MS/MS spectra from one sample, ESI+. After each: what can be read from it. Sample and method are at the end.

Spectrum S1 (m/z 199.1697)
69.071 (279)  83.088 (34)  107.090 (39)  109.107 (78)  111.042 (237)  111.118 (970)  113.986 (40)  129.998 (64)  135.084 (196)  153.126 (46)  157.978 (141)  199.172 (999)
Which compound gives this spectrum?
Small ions: 111.118 C8H15+, 69.071 C5H9+. Tentative formulas, best first: C12H23O2+ (36% of fragment height). Elutes at 832 s.

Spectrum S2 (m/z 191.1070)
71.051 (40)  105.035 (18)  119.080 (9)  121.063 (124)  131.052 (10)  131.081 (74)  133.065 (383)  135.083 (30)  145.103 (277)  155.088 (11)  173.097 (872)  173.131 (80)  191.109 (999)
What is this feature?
Losses from the precursor: H2O to 173.097, CH2O2 to 145.103. Tentative formulas, best first: C12H15O2+ (55% of fragment height). If right, neutral C12H14O2, [M+H]+. If C12H15O2+: assigned ions: 173.097 C12H13O+, 145.103 C11H13+, 133.065 C9H9O+. Elutes at 881 s.

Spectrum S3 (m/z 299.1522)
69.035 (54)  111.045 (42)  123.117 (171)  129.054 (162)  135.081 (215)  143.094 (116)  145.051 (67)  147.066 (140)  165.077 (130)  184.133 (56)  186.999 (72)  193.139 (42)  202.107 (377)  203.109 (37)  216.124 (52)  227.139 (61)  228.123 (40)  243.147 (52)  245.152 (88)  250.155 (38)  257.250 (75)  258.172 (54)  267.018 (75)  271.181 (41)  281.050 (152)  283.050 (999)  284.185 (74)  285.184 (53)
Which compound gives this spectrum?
Small ions: 123.117 C9H15+, 69.035 C4H5O+. Elutes at 804 s.

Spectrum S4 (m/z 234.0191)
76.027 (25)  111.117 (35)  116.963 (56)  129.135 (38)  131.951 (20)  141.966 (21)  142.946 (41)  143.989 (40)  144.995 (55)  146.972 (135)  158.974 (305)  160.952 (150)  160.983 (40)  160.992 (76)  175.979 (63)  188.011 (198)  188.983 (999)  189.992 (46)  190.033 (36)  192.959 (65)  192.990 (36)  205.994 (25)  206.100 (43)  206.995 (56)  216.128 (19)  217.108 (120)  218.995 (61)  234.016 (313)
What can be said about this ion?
Likely inorganic or metal-containing ion. Elutes at 829 s.

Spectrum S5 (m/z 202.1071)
86.062 (39)  86.100 (144)  88.040 (33)  104.068 (13)  132.102 (31)  138.099 (15)  138.137 (15)  139.115 (10)  143.960 (27)  145.053 (49)  155.975 (17)  156.102 (999)(C8H14NO2+ loss of CH2O2)  156.133 (11)  156.975 (27)  160.970 (28)  160.984 (55)  166.121 (57)  167.105 (11)  184.092 (94)  184.113 (18)  184.135 (236)  202.106 (235)(C9H16NO4+ (precursor))
Best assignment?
Ion C9H16NO4+, likely [M+H]+ of C9H15NO4; structure open. Likely class: Carboxylic acids and derivatives. This scan alone may not settle the call. Elutes at 798 s.

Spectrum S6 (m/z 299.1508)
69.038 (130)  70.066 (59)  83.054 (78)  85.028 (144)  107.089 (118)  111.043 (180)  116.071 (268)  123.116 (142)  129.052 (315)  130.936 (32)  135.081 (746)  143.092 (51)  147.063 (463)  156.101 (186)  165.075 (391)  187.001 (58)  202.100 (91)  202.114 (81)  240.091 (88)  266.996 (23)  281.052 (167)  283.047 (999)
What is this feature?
Small ions: 143.092 C5H11N4O+, 116.071 C5H10NO2+, 70.066 C4H8N+. Elutes at 849 s.

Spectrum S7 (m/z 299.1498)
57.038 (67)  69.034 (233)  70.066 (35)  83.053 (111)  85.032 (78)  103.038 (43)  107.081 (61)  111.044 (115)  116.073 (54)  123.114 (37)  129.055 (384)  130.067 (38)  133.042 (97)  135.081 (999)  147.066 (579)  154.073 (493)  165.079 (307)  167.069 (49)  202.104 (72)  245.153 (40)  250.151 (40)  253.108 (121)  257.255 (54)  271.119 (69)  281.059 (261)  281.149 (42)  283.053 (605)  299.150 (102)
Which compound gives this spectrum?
Losses from the precursor: C2H6O to 253.108. Small ions: 107.081 C3H11N2O2+. Elutes at 831 s.

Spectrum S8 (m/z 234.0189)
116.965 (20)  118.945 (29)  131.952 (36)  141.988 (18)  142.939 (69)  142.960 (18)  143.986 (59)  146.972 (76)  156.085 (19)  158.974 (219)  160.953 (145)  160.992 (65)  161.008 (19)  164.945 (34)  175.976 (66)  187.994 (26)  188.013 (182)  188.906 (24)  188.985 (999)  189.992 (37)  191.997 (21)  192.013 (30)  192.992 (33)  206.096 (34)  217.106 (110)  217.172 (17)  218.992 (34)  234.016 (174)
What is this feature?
Likely inorganic or metal-containing ion. Elutes at 832 s.

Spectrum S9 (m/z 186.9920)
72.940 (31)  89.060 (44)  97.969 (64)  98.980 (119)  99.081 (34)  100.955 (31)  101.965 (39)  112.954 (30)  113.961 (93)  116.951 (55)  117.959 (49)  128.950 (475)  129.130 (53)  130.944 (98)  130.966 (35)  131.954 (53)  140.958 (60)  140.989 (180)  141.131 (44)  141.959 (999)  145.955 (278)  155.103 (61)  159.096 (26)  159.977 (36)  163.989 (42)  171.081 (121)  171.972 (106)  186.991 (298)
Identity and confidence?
Likely inorganic or metal-containing ion. Elutes at 825 s.

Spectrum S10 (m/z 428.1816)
120.079 (74)  130.065 (73)(C9H8N+)  143.093 (23)  145.041 (34)  166.080 (46)  166.096 (37)  169.102 (25)  171.143 (25)  202.106 (203)(C9H16NO4+)  217.095 (24)  218.078 (31)  218.090 (28)  227.139 (46)(C11H19N2O3+)  228.124 (43)(C11H18NO4+)  235.109 (999)(C12H15N2O3+ loss of C10H11NO3)  245.156 (30)  263.100 (208)  263.119 (31)  284.194 (44)  284.685 (41)  285.191 (72)  299.050 (33)  313.143 (50)  324.218 (43)  345.234 (35)  387.202 (28)  410.171 (91)(C22H24N3O5+ loss of H2O)  428.178 (98)(C22H26N3O6+ (precursor))
Best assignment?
[M+H]+ of C22H25N3O6; a weak lead is Asp-Phe-Phe, NC(CC(=O)O)C(=O)NC(Cc1ccccc1)C(=O)NC(Cc1ccccc1)C(=O)O or something close to it. This scan alone may not settle the call. Elutes at 827 s.
Ranked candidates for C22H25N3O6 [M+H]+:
Asp-Phe-Phe, NC(CC(=O)O)C(=O)NC(Cc1ccccc1)C(=O)NC(Cc1ccccc1)C(=O)O, p=0.59
other, p=0.41

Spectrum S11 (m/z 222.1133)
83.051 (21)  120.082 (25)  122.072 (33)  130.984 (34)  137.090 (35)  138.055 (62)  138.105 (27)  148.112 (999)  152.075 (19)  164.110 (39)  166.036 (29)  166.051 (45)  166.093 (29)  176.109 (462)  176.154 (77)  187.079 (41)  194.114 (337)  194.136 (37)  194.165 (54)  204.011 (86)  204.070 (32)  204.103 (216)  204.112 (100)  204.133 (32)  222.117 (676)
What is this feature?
Losses from the precursor: H2O to 204.103, CH2O2 to 176.109, C2H2O3 to 148.112. Small ions: 148.112 C10H14N+. Elutes at 869 s.

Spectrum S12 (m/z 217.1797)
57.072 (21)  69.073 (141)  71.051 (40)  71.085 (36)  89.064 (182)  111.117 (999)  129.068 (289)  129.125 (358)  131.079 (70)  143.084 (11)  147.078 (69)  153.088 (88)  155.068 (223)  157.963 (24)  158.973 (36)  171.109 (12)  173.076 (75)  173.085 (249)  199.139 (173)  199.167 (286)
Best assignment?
Ion formula probably C12H25O3+. This ion alone may not settle the call. Elutes at 833 s.

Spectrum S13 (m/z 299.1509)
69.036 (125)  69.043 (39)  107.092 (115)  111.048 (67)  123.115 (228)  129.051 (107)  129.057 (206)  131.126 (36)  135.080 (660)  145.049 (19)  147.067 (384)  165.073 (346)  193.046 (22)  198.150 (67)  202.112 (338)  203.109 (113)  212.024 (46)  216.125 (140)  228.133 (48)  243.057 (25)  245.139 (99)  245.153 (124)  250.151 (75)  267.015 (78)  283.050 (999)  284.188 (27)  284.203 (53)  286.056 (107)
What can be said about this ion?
Ion formula probably C15H23O6+. This scan alone may not settle the call. Some main peaks are unassigned, so the spectrum may be mixed. Elutes at 806 s.

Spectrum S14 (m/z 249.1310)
75.027 (50)(C3H7S+ loss of C12H14O)  91.056 (53)  97.062 (16)  117.070 (24)  129.069 (20)  129.075 (40)  137.058 (79)  155.086 (25)  157.090 (20)  157.102 (117)(C12H13+ loss of C3H8OS)  157.113 (15)  161.097 (55)(C11H13O+ loss of C4H8S)  175.043 (10)  179.050 (16)  181.068 (13)  185.085 (48)  188.021 (33)  189.096 (16)  195.132 (11)  203.002 (17)  203.085 (62)  203.137 (23)  207.083 (999)(C12H15OS+ loss of C3H6)  208.971 (23)  213.128 (23)  213.159 (23)  231.121 (370)(C15H19S+ loss of H2O)  249.129 (963)(C15H21OS+ (precursor))
What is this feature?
Ion formula probably C15H21OS+. Elutes at 832 s.

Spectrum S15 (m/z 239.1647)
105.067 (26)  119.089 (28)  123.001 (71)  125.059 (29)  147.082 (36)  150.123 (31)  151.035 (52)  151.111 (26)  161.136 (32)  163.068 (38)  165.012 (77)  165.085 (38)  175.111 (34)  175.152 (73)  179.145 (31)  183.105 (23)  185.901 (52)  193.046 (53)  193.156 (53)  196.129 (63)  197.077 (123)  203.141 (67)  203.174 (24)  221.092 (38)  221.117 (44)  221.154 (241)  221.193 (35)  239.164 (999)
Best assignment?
Composition C14H23O3+; not identified further. Elutes at 883 s.

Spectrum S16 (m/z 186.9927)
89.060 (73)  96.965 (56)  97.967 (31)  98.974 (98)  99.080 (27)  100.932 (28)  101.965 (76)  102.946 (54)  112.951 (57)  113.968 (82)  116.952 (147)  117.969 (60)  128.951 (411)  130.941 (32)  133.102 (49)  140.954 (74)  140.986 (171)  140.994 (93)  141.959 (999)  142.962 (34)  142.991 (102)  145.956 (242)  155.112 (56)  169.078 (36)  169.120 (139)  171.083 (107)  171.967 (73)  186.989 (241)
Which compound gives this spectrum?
Likely inorganic or metal-containing ion. Elutes at 832 s.

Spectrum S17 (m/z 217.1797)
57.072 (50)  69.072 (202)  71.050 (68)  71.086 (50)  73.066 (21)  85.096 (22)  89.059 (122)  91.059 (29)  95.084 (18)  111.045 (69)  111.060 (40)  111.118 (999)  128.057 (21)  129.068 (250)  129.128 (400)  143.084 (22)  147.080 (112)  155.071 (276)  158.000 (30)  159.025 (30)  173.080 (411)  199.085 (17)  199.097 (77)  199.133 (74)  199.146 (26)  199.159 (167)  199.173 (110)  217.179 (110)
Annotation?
Ion C12H25O3+, likely [M+H]+ of C12H24O3; structure open. Elutes at 847 s.

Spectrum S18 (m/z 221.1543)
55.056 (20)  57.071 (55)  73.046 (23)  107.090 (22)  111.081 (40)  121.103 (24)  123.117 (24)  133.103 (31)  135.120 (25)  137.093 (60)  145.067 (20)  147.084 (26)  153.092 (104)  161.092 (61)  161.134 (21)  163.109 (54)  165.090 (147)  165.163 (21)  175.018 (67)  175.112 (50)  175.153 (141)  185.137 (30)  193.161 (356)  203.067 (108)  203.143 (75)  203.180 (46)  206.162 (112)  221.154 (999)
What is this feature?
Composition C14H21O2+; not identified further. This scan alone may not settle the call. Elutes at 840 s.

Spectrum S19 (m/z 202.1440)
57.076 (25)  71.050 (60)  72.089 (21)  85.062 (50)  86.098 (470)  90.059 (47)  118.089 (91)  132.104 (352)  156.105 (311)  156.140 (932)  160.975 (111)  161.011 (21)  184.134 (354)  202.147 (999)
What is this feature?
Losses from the precursor: H2O to 184.134, CH2O2 to 156.140. Tentative formulas, best first: C10H20NO3+ (48% of fragment height). If right, neutral C10H19NO3, [M+H]+. If C10H20NO3+: assigned ions: 184.134 C10H18NO2+, 156.140 C9H18NO+, 86.098 C5H12N+, 71.050 C4H7O+. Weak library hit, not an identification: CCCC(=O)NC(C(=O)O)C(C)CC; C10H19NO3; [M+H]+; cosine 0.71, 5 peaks. Elutes at 833 s.

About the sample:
Sample origin: Aspergillus sydowii
Mass spectrometer: TripleTOF 5600
Strain: EXF-12860
Material: culture supernatant
Treatment: 1 M NaCl (optimal)
Time: 4 days
Method: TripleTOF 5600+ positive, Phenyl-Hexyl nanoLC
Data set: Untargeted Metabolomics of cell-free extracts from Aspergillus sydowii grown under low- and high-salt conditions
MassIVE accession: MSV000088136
